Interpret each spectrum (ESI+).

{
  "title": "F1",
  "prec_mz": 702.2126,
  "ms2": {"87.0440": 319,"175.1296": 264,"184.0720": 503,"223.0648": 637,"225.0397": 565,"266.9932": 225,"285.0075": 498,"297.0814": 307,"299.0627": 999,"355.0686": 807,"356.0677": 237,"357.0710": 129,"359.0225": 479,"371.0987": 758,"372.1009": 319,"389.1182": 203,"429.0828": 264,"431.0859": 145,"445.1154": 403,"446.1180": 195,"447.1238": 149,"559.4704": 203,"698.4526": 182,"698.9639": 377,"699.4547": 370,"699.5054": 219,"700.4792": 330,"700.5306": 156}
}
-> Likely siloxane background ion. Elutes at 11.9 min.

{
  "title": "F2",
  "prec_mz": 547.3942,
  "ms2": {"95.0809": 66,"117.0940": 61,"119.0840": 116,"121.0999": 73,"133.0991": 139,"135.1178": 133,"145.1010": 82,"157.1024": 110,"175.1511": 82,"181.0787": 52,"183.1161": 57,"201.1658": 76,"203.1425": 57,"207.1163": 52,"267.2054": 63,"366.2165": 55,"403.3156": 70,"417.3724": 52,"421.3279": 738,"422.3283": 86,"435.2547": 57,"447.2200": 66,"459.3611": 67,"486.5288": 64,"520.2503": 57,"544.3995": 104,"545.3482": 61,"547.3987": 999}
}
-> Small ions: 145.1010 C11H13+, 121.0999 C9H13+. Elutes at 11.3 min.

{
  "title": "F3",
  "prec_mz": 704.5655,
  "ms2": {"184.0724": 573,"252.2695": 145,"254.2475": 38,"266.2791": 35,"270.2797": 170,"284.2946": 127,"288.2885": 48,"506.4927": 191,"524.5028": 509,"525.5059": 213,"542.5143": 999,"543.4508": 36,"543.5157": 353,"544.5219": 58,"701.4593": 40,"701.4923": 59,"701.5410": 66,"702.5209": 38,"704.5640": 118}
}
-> Losses from the precursor: C6H10O5 to 542.5143, C6H12O6 to 524.5028. Elutes at 11.5 min.

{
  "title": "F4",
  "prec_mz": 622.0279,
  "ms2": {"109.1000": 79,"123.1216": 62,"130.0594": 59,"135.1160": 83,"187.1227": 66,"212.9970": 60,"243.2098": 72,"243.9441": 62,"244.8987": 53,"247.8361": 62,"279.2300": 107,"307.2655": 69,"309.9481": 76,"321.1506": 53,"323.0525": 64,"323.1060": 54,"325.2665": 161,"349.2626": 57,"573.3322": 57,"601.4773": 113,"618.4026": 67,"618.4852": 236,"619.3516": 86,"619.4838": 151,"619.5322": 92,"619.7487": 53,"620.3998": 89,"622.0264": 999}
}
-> Small ions: 135.1160 C10H15+, 109.1000 C8H13+. Elutes at 11.7 min.

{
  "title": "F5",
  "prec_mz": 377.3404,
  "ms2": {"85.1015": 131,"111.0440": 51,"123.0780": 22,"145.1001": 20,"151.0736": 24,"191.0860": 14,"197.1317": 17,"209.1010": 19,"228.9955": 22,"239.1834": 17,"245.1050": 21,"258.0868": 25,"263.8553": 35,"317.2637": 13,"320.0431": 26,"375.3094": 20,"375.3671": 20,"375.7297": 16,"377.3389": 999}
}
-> C25H45O2+; most likely C25H44O2 as [M+H]+. No structure assigned. Elutes at 12.0 min.

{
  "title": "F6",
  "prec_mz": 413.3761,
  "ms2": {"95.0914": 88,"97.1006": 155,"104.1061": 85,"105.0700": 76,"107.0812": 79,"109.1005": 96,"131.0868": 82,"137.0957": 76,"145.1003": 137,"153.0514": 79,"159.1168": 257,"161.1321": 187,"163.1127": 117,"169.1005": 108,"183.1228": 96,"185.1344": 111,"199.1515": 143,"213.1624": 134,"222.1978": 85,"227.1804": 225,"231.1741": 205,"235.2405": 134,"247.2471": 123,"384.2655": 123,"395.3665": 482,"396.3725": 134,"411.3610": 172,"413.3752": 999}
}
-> The ion is C29H49O+. Elutes at 11.3 min.

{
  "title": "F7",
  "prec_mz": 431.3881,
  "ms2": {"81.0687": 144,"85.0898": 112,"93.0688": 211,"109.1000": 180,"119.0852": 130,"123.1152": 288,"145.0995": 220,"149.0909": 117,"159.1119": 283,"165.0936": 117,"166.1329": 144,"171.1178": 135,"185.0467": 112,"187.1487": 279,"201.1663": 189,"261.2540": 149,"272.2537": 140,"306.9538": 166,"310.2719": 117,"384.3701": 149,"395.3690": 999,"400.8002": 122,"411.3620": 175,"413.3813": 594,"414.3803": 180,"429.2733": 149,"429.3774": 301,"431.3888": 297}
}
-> The ion is C29H51O2+. A better scan would help confirm this. Elutes at 11.7 min.

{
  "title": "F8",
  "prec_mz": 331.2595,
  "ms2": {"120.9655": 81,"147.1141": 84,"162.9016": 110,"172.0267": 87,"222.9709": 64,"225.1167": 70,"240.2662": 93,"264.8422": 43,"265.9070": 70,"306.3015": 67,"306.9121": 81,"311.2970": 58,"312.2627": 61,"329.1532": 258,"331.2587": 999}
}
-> The ion is C20H36NaO2+. This ion alone may not settle the call. Elutes at 11.5 min.

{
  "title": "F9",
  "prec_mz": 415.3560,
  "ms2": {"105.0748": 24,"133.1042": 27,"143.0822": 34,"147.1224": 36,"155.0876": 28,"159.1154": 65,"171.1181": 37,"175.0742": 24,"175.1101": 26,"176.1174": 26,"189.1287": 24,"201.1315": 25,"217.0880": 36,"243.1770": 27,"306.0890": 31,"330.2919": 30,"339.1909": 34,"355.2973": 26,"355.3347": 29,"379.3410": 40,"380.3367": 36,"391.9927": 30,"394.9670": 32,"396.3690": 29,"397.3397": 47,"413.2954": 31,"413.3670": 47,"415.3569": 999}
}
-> Best ion formula, uncertain: C28H47O2+. Elutes at 11.2 min.

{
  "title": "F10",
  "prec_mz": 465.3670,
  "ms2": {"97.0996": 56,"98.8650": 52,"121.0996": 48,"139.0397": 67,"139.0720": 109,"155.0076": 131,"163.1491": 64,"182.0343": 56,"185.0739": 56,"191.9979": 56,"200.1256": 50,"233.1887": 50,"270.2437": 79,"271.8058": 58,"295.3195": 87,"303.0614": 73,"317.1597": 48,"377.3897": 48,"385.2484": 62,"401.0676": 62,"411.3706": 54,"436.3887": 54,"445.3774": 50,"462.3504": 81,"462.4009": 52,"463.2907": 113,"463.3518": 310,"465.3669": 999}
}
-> Best ion formula, uncertain: C30H50NaO2+. This ion alone may not settle the call. Elutes at 11.3 min.

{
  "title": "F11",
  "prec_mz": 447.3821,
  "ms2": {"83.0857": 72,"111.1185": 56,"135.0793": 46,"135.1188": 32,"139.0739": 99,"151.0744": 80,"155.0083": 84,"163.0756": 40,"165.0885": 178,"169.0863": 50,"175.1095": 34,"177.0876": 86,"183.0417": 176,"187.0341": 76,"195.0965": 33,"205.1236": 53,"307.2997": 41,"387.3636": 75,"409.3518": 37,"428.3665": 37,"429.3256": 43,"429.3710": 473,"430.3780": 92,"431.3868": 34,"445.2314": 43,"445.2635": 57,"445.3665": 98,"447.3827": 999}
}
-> C29H51O3+; most likely C29H50O3 as [M+H]+. No structure assigned. Elutes at 11.2 min.

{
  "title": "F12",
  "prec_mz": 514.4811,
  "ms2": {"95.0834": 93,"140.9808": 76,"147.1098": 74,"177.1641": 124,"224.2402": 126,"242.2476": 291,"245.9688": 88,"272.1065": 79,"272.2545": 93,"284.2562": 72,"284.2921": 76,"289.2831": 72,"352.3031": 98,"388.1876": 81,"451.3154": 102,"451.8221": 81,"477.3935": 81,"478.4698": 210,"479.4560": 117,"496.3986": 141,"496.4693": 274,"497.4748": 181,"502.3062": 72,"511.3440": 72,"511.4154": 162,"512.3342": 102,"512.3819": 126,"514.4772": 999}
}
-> Best ion formula, uncertain: C31H64NO4+. Elutes at 11.7 min.

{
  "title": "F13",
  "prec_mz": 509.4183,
  "ms2": {"85.0988": 52,"99.0436": 36,"109.0655": 38,"125.0601": [43, "C7H9O2+"],"127.0751": [149, "C7H11O2+"],"128.0796": 34,"139.0745": [284, "C8H11O2+"],"140.0784": 72,"149.0919": 32,"177.0893": 38,"299.1659": 38,"319.2958": [83, "C22H39O+"],"373.3112": 55,"418.3690": 38,"445.3701": 37,"446.3548": 39,"446.3907": 33,"491.2747": 49,"491.4083": [999, "C31H55O4+ (H2O lost)"],"492.4142": 246,"493.4114": 53}
}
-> C31H57O5+; most likely C31H56O5 as [M+H]+. No structure assigned. Elutes at 11.6 min.

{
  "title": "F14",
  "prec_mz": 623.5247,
  "ms2": {"95.0854": [127, "C7H11+"],"109.0996": [77, "C8H13+"],"133.1003": [113, "C10H13+"],"137.1325": [89, "C10H17+"],"147.1148": 125,"148.1194": 86,"151.1270": 74,"159.1187": 76,"160.1043": 74,"165.1261": [98, "C11H17O+"],"177.1308": 77,"243.2130": 156,"261.2202": [441, "C18H29O+"],"274.9384": 72,"279.2315": [460, "C18H31O2+"],"307.2606": [278, "C20H35O2+"],"308.2691": 122,"311.9417": 93,"321.1896": 74,"325.2717": [999, "C20H37O3+"],"326.2785": 82,"413.9770": 74,"577.4388": 76,"620.3726": 100,"620.4222": 91,"620.4493": 98,"621.4608": 177,"623.5278": [94, "precursor"]}
}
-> Best ion formula, uncertain: C38H71O6+. Elutes at 11.8 min.
Structure candidates for C38H70O6 [M+H]+, most likely first: CCCCCCC(O)CC=CCCCCCCCC(=O)OCCOC(=O)CCCCCCCC=CCC(O)CCCCCC: 38% | none of these: 62%

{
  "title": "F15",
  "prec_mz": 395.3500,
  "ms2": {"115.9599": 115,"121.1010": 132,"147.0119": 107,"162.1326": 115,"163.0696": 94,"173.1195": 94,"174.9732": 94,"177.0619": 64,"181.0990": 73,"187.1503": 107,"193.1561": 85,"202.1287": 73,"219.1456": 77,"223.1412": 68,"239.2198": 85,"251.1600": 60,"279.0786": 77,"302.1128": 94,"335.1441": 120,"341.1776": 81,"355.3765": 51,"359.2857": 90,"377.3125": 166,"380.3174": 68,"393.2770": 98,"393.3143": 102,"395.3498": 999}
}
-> Best ion formula, uncertain: C25H47O3+. This ion alone may not settle the call. Elutes at 12.0 min.

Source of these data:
Organism: Mus musculus
Acquired on: Bruker impact HD (Q-TOF)
Preparation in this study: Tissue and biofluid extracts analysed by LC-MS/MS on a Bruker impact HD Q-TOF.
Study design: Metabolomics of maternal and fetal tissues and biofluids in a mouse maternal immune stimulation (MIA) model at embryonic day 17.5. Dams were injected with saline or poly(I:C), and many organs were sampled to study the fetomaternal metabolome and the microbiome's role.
Treatment: poly(I:C) (maternal immune stimulation)
Material: feces
Time: embryonic day 17.5
Dataset: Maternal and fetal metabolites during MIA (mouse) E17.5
